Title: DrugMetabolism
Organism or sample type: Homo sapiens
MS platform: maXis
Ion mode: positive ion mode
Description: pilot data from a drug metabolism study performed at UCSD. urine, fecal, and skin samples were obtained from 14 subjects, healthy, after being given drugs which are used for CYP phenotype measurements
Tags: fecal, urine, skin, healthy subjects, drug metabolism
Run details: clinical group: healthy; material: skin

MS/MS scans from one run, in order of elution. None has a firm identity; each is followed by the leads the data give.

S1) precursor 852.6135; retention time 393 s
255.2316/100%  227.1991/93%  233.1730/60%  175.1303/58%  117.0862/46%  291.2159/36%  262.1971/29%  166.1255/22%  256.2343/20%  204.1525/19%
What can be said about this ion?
Ion formula probably C48H87NO9P+. Another ion of the same compound would help confirm this. Estimated probability 0.52.
Peak assignments: 291.2159 C15H31O5+; 255.2316 C16H31O2+; 233.1730 C12H25O4+; 227.1991 C14H27O2+; 175.1303 C9H19O3+

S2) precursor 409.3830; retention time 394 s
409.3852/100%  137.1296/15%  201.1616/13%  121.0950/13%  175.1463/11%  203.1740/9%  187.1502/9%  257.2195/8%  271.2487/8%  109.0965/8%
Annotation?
Ion formula C30H49+; adduct and structure open. A better scan would help confirm this.

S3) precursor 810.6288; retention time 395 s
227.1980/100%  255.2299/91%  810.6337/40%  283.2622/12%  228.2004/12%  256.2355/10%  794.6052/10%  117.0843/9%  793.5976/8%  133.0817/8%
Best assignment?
Ion formula probably C47H89NO7P+. A better scan would help confirm this. Estimated probability 0.75.
Peak assignments: 810.6337 C47H89NO7P+ (precursor); 794.6052 C46H85NO7P+; 283.2622 C18H35O2+; 255.2299 C16H31O2+; 227.1980 C14H27O2+

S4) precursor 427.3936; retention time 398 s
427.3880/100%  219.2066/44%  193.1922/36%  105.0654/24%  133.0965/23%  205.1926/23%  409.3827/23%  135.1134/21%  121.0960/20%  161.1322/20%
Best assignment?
Ion formula probably C30H51O+. Some main peaks are unassigned, so the spectrum may be mixed.

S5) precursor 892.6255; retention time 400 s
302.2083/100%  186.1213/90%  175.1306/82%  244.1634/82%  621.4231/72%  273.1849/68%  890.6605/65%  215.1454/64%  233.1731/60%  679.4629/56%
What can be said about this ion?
No confident match or formula.

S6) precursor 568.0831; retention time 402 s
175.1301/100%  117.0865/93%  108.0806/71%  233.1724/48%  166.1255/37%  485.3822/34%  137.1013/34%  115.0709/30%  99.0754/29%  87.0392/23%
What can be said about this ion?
Fragments with one fitting formula: 108.0806 C7H10N+.

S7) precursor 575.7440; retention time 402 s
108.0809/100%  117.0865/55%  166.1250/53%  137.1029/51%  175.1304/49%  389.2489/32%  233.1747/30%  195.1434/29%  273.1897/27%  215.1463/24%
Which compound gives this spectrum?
Fragments with one fitting formula: 108.0809 C7H10N+.

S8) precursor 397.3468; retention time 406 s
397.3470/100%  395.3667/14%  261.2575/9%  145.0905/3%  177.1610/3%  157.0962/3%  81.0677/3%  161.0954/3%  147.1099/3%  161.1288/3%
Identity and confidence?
Ion formula probably C28H45O+. A better scan would help confirm this.
